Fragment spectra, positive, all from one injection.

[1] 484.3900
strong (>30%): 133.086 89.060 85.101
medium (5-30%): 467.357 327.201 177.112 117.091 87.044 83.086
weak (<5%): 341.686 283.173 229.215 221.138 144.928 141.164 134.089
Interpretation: Unknown. Eluted at 10.1 min.

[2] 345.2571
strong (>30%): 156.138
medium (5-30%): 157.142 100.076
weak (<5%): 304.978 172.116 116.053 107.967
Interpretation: Formula candidates: C18H37N2O2S+, score 0.10. Eluted at 11.0 min.

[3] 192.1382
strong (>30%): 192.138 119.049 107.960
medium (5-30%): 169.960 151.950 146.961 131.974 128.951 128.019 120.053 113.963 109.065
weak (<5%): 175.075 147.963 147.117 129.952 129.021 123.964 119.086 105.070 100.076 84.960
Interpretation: The ion is C12H18NO+. Eluted at 0.8 min.

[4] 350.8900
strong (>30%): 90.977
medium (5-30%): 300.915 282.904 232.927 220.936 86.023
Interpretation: Likely inorganic or metal-containing ion. Eluted at 4.3 min.

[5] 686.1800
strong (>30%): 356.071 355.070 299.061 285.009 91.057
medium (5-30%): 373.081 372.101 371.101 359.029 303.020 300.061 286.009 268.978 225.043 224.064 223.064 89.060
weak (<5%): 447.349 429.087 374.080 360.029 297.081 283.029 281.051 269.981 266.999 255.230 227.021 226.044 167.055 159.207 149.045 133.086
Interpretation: Likely siloxane background ion. Eluted at 11.0 min.

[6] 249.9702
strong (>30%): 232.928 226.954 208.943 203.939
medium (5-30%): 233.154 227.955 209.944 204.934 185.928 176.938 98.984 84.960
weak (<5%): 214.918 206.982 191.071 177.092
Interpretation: Likely inorganic or metal-containing ion. Eluted at 0.5 min.

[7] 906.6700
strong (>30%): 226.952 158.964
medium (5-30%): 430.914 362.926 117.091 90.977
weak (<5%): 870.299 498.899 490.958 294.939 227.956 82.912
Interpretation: The ion is C45H96NO16+. A better scan would help confirm this. Much of the strong signal is not assigned to this ion. Eluted at 10.5 min.

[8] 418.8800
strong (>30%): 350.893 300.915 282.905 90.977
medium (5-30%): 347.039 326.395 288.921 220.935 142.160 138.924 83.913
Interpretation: Likely inorganic or metal-containing ion. Eluted at 7.8 min.

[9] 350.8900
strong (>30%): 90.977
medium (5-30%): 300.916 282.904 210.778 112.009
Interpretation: Likely inorganic or metal-containing ion. Eluted at 7.3 min.

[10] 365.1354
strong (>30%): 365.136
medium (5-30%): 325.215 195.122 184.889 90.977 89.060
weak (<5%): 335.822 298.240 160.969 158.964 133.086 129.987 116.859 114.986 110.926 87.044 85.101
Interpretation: Best ion formula, uncertain: C20H22NaO5+. This ion alone may not settle the call. Eluted at 10.5 min.

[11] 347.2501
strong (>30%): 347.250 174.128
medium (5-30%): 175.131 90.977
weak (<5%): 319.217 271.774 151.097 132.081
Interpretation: The ion at 174.128 would be the monomer if this is a proton-bound dimer. Formula candidates: C24H31N2+, score 0.15. Eluted at 10.8 min.

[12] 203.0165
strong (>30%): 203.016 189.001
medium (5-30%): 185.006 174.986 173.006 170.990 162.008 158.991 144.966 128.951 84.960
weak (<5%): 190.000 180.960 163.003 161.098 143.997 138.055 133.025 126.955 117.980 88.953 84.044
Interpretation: Reads as calcium adduct ion (CaC5H11N2O2S+). Eluted at 0.7 min.

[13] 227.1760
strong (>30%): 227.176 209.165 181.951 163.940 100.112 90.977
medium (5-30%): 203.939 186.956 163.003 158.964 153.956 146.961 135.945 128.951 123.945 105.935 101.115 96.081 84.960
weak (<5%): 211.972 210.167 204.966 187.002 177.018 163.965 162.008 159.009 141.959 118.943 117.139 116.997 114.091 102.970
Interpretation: Likely inorganic or metal-containing ion. Eluted at 4.3 min.

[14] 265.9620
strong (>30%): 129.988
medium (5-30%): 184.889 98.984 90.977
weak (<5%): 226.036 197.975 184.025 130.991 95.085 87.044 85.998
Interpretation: Likely inorganic or metal-containing ion. Eluted at 10.8 min.

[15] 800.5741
strong (>30%): 157.123 [C9H17O2+] 115.075 [C6H11O2+] 99.080 [C6H11O+] 87.044 [C4H7O2+]
medium (5-30%): 519.602 432.200 215.163 117.091 [C6H13O2+] 101.097 [C6H13O+] 97.065 [C6H9O+] 81.070 [C6H9+]
weak (<5%): 727.475 484.976 447.351 405.198 [C15H33O12+] 209.822 91.926
Interpretation: Best ion formula, uncertain: C40H82NO14+. Eluted at 11.1 min.

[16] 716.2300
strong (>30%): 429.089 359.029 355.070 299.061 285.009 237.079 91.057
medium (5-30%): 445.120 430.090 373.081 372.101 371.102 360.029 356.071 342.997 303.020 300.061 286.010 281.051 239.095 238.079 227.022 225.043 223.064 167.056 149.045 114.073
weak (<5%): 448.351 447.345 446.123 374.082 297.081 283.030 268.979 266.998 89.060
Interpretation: Likely siloxane background ion. Eluted at 11.1 min.

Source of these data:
MS platform: Q Exactive
Run details: run type: blank; method: positive mode
Study: Marine DOM Hawaii K-Bay Survey
